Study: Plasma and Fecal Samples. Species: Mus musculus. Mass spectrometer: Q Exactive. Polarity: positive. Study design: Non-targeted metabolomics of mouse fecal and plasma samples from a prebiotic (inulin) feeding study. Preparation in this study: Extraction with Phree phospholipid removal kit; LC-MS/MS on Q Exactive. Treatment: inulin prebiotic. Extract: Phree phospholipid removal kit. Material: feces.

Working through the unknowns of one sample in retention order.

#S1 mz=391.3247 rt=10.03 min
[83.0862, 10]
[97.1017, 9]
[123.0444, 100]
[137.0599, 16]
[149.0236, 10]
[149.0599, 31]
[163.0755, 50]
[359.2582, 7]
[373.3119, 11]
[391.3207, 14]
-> Candidate ion formulas, none certain: C22H47O3S+ (82% of fragment height). Small ions: 123.0444 C7H7O2+, 97.1017 C7H13+, 83.0862 C6H11+.

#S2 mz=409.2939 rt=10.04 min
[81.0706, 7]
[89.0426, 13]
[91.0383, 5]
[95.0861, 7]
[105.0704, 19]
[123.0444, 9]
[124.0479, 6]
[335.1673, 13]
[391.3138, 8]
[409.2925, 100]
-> Small ions: 123.0444 C7H7O2+, 105.0704 C8H9+, 95.0861 C7H11+, 81.0706 C6H9+.

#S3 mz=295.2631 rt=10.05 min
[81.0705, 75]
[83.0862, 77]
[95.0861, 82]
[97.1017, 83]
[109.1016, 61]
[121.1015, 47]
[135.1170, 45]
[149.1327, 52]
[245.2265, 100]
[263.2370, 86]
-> C19H35O2+; most likely C19H34O2 as [M+H]+. No structure assigned. Likely class: Fatty Acyls. (p = 0.83).
Peak assignments: 81.0705 = C6H9+; 83.0862 = C6H11+; 95.0861 = C7H11+; 97.1017 = C7H13+ (C12H22O2 lost); 109.1016 = C8H13+ (C11H22O2 lost); 121.1015 = C9H13+ (C10H22O2 lost); 135.1170 = C10H15+ (C9H20O2 lost); 149.1327 = C11H17+ (C8H18O2 lost); 245.2265 = C18H29+ (CH6O2 lost); 263.2370 = C18H31O+ (CH4O lost)

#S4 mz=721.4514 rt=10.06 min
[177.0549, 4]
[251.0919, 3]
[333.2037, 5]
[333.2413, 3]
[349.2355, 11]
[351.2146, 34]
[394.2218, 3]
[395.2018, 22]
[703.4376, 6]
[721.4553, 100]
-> Not annotated.

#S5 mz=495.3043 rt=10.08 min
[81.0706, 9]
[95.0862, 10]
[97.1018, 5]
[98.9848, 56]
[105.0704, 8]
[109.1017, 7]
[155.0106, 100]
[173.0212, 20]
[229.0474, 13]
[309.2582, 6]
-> Small ions: 109.1017 C8H13+, 105.0704 C8H9+, 95.0862 C7H11+, 81.0706 C6H9+.

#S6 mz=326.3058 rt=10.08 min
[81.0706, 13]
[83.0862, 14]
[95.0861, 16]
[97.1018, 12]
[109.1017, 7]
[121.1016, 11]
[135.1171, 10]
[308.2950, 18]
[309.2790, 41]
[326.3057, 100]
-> Tentatively the lipid NAE 18:1 (C20H39NO2, [M+H]+). (p = 0.53).
Peak assignments: 81.0706 = C6H9+; 83.0862 = C6H11+; 95.0861 = C7H11+; 97.1018 = C7H13+; 109.1017 = C8H13+; 121.1016 = C9H13+; 135.1171 = C10H15+ (C10H25NO2 lost); 308.2950 = C20H38NO+ (H2O lost); 309.2790 = C20H37O2+ (NH3 lost); 326.3057 = C20H40NO2+ precursor

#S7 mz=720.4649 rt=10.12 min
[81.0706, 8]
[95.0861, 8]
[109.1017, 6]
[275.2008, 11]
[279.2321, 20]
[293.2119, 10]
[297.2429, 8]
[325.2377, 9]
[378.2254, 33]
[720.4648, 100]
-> Candidate ion formulas, none certain: C38H67NNaO10+ (100% of fragment height). Small ions: 109.1017 C8H13+, 95.0861 C7H11+, 81.0706 C6H9+.

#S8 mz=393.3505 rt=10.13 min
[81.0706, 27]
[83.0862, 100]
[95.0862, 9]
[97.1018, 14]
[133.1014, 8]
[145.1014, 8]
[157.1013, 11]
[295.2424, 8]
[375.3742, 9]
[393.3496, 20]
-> Best ion formula, uncertain: C29H45+. (p = 0.83).
Peak assignments: 81.0706 = C6H9+; 83.0862 = C6H11+; 95.0862 = C7H11+; 97.1018 = C7H13+; 133.1014 = C10H13+; 145.1014 = C11H13+; 157.1013 = C12H13+; 295.2424 = C22H31+ (C7H14 lost); 393.3496 = C29H45+ precursor
Ranked candidates: 7alpha-Hydroxystigmasterol, CCC(C=CC(C)C1CCC2C3C(O)C=C4CC(O)CCC4(C)C3CCC12C)C(C)C as [M+H-2H2O]+: 8%; CCC(C=CC(C)C1CCC2C3C=CC4=CC=CCC4(C)C3CCC12C)C(C)C as [M+H]+: 5%; CCC(C=CC(C)C1CCC2C3CC=C4CC(O)CC(O)C4(C)C3CCC12C)C(C)C as [M+H-2H2O]+: 5%; none of these: 82%

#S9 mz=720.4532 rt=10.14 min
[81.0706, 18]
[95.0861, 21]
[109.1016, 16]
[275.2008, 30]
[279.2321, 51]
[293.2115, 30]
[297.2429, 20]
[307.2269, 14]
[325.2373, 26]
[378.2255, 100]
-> Candidate ion formulas, none certain: C36H66NO13+ (96% of fragment height). The first would be C36H62O13 as [M+NH4]+. Under C36H66NO13+: fragment formulas: 325.2373 C19H33O4+, 307.2269 C19H31O3+, 297.2429 C18H33O3+, 293.2115 C18H29O3+, 279.2321 C18H31O2+, 275.2008 C18H27O2+, 109.1016 C8H13+, 95.0861 C7H11+, 81.0706 C6H9+.

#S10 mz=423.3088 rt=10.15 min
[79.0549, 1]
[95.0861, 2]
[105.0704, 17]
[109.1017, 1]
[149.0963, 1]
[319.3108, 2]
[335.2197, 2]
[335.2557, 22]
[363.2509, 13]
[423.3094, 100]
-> Candidate ion formulas, none certain: C23H44NaO5+ (88% of fragment height). Small ions: 105.0704 C8H9+, 95.0861 C7H11+.

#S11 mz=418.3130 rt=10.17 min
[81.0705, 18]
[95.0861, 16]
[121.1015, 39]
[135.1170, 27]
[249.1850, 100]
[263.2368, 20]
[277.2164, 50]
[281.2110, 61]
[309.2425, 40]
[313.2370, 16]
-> Small ions: 135.1170 C10H15+, 121.1015 C9H13+, 95.0861 C7H11+, 81.0705 C6H9+.

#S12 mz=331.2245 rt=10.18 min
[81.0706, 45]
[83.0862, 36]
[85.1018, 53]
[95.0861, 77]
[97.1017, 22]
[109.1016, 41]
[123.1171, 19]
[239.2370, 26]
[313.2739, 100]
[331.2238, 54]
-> Ion formula C19H32NaO3+; adduct and structure open. Another ion of the same compound would help confirm this. (p = 0.96).
Peak assignments: 81.0706 = C6H9+; 83.0862 = C6H11+; 85.1018 = C6H13+; 95.0861 = C7H11+; 97.1017 = C7H13+; 109.1016 = C8H13+; 123.1171 = C9H15+; 239.2370 = C16H31O+ (C3HNaO2 lost); 331.2238 = C19H32NaO3+ precursor

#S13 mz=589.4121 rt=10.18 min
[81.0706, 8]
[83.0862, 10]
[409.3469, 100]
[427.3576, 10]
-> Tentatively CCC(C=CC(C)C1CCC2C3C(=O)C=C4CC(OC5OC(CO)C(O)C(O)C5O)CCC4(C)C3CCC12C)C(C)C or a related isomer (C35H56O7, [M+H]+). (p = 0.51).
Peak assignments: 81.0706 = C6H9+; 83.0862 = C6H11+; 409.3469 = C29H45O+ (C6H12O6 lost); 427.3576 = C29H47O2+ (C6H10O5 lost)
Ranked candidates for C35H56O7 [M+H]+: CCC(C=CC(C)C1CCC2C3C(=O)C=C4CC(OC5OC(CO)C(O)C(O)C5O)CCC4(C)C3CCC12C)C(C)C: 40%; COC12CC=C3C(=CCC4(C)C3CCC4C(C)C=CC(C)C(C)C)C1(C)CCC(OC1OC(CO)C(O)C(O)C1O)C2: 5%; none of these: 55%

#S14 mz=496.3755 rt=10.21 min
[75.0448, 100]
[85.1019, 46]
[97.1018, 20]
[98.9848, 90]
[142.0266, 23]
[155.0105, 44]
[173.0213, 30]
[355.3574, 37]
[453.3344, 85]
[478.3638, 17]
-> Tentatively the lipid LPE O-20:0 (C25H54NO6P, [M+H]+). (p = 0.57).
Peak assignments: 75.0448 = C3H7O2+; 85.1019 = C6H13+; 97.1018 = C7H13+; 98.9848 = H4O4P+; 142.0266 = C2H9NO4P+; 155.0105 = C3H8O5P+; 173.0213 = C3H10O6P+; 355.3574 = C23H47O2+ (C2H8NO4P lost); 453.3344 = C23H50O6P+ (C2H5N lost)

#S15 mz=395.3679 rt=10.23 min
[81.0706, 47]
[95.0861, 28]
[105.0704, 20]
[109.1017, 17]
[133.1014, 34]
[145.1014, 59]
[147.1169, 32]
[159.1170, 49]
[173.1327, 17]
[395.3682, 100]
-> Best ion formula, uncertain: C29H47+. Likely class: Steroids and steroid derivatives. (p = 0.88).
Peak assignments: 81.0706 = C6H9+; 95.0861 = C7H11+; 105.0704 = C8H9+; 109.1017 = C8H13+; 133.1014 = C10H13+; 145.1014 = C11H13+; 147.1169 = C11H15+; 159.1170 = C12H15+; 173.1327 = C13H17+; 395.3682 = C29H47+ precursor
Ranked candidates: Ikshusterol, CCC(CCC(C)C1CCC2C3C(O)C=C4CC(O)CCC4(C)C3CCC12C)C(C)C as [M+H-2H2O]+: 19%; Stigmast-4-ene-3,6-diol, CCC(CCC(C)C1CCC2C3CC(O)C4=CC(O)CCC4(C)C3CCC12C)C(C)C as [M+H-2H2O]+: 4%; CCC(CCC(C)C1CCC2C3C=CC4=CC=CCC4(C)C3CCC12C)C(C)C as [M+H]+: 4%; none of these: 73%

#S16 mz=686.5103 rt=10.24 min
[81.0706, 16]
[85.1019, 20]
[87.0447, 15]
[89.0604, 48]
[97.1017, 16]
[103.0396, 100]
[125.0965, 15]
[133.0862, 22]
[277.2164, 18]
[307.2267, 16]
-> Small ions: 133.0862 C6H13O3+, 125.0965 C8H13O+, 103.0396 C4H7O3+, 97.1017 C7H13+, 89.0604 C4H9O2+, 87.0447 C4H7O2+, 85.1019 C6H13+, 81.0706 C6H9+.

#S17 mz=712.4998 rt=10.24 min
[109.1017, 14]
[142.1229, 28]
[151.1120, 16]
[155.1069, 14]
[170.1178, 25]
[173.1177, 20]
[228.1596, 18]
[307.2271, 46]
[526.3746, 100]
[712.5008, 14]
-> Best ion formula, uncertain: C39H70NO10+. (p = 0.87).
Peak assignments: 109.1017 = C8H13+; 142.1229 = C8H16NO+; 151.1120 = C10H15O+; 155.1069 = C9H15O2+; 170.1178 = C9H16NO2+; 173.1177 = C9H17O3+; 228.1596 = C12H22NO3+; 307.2271 = C19H31O3+; 526.3746 = C29H52NO7+ (C10H18O3 lost); 712.5008 = C39H70NO10+ precursor

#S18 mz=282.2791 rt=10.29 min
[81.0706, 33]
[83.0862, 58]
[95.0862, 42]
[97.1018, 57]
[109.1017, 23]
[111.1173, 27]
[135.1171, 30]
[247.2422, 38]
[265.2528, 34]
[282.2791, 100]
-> Tentatively the lipid FA 18:1 amide (C18H35NO, [M+H]+). (p = 0.52).
Peak assignments: 81.0706 = C6H9+; 83.0862 = C6H11+ (C12H25NO lost); 95.0862 = C7H11+ (C11H25NO lost); 97.1018 = C7H13+ (C11H23NO lost); 109.1017 = C8H13+ (C10H23NO lost); 111.1173 = C8H15+ (C10H21NO lost); 135.1171 = C10H15+ (C8H21NO lost); 247.2422 = C18H31+ (H2O + NH3 lost); 265.2528 = C18H33O+ (NH3 lost); 282.2791 = C18H36NO+ precursor

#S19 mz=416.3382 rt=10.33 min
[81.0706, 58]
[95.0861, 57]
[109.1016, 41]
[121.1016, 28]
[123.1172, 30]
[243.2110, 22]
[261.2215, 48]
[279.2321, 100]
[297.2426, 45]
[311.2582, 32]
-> Candidate ion formulas, none certain: C23H46NO5+ (80% of fragment height). Small ions: 123.1172 C9H15+, 121.1016 C9H13+, 109.1016 C8H13+, 95.0861 C7H11+, 81.0706 C6H9+.

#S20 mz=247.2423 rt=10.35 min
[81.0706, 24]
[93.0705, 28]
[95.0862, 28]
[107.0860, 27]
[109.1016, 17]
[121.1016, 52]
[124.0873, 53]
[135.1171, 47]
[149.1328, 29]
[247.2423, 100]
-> Ion formula C18H31+; adduct and structure open. Possibly formed in the source. (p = 1.00).
Peak assignments: 81.0706 = C6H9+ (C12H22 lost); 93.0705 = C7H9+ (C11H22 lost); 95.0862 = C7H11+ (C11H20 lost); 107.0860 = C8H11+ (C10H20 lost); 109.1016 = C8H13+ (C10H18 lost); 121.1016 = C9H13+ (C9H18 lost); 135.1171 = C10H15+ (C8H16 lost); 149.1328 = C11H17+ (C7H14 lost); 247.2423 = C18H31+ precursor

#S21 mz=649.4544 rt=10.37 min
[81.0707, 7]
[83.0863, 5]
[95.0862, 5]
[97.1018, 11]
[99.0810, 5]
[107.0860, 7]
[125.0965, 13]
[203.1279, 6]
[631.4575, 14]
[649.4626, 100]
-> Small ions: 125.0965 C8H13O+, 107.0860 C8H11+, 99.0810 C6H11O+, 97.1018 C7H13+, 95.0862 C7H11+, 83.0863 C6H11+, 81.0707 C6H9+.

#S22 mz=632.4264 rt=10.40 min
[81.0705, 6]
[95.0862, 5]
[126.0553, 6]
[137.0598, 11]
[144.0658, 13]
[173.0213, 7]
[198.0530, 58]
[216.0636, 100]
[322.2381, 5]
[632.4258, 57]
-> Candidate ion formulas, none certain: C33H63NO8P+ (94% of fragment height). Small ions: 144.0658 C6H10NO3+, 126.0553 C6H8NO2+, 95.0862 C7H11+, 81.0705 C6H9+.

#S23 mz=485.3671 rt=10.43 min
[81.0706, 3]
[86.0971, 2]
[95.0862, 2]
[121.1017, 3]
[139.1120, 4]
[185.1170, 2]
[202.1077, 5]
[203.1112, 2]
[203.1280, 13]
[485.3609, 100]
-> Small ions: 139.1120 C9H15O+, 121.1017 C9H13+, 95.0862 C7H11+, 86.0971 C5H12N+, 81.0706 C6H9+.

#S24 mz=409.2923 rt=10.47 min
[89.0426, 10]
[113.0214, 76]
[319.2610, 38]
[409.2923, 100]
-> C22H42NaO5+; most likely C22H42O5 as [M+Na]+. No structure assigned. (p = 0.71).
Peak assignments: 113.0214 = C3H6NaO3+; 319.2610 = C19H36NaO2+ (C3H6O3 lost); 409.2923 = C22H42NaO5+ precursor

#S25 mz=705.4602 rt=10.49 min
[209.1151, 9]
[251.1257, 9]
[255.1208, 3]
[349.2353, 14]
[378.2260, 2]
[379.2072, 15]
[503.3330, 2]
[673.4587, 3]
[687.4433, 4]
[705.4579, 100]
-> Not annotated.

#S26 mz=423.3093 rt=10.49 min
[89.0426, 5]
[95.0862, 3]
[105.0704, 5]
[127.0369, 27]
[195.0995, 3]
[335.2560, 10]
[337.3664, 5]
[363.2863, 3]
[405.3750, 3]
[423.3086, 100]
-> Small ions: 105.0704 C8H9+, 95.0862 C7H11+.

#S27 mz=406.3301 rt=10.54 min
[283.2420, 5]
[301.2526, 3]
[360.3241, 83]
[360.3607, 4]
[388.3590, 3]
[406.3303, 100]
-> Best ion formula, uncertain: C23H45NNaO3+. Another ion of the same compound would help confirm this. (p = 0.73).
Peak assignments: 283.2420 = C21H31+ (C2H14NNaO3 lost); 360.3241 = C22H43NNaO+ (CH2O2 lost); 406.3303 = C23H45NNaO3+ precursor

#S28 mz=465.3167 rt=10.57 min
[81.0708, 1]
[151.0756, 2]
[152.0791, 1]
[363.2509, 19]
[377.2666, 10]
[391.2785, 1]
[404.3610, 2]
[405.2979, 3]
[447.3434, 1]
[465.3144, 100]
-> Candidate ion formulas, none certain: C22H45N2O8+ (78% of fragment height). Losses from the precursor: C2H4O2 to 405.2979. Small ions: 81.0708 C6H9+.

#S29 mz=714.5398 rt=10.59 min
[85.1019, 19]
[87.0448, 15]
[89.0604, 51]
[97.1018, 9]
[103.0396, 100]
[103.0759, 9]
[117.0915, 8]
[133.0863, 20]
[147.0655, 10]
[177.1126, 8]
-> Tentatively CCCCCCCCCCCCCCCCOCCOCCOCCOCCOCCOCCOCCOCCOCCOCC(=O)O or a related isomer (C36H72O12, [M+NH4]+). (p = 0.53).
Peak assignments: 85.1019 = C6H13+; 87.0448 = C4H7O2+; 89.0604 = C4H9O2+; 97.1018 = C7H13+; 103.0396 = C4H7O3+; 103.0759 = C5H11O2+; 117.0915 = C6H13O2+; 133.0863 = C6H13O3+; 147.0655 = C6H11O4+; 177.1126 = C8H17O4+
Ranked candidates for C36H72O12 [M+NH4]+: CCCCCCCCCCCCCCCCOCCOCCOCCOCCOCCOCCOCCOCCOCCOCC(=O)O: 53%; none of these: 47%

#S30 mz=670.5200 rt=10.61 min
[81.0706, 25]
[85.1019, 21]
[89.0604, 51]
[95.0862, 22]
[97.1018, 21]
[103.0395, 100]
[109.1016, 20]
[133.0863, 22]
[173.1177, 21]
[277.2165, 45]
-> Small ions: 173.1177 C9H17O3+, 133.0863 C6H13O3+, 109.1016 C8H13+, 103.0395 C4H7O3+, 97.1018 C7H13+, 95.0862 C7H11+, 89.0604 C4H9O2+, 85.1019 C6H13+, 81.0706 C6H9+.
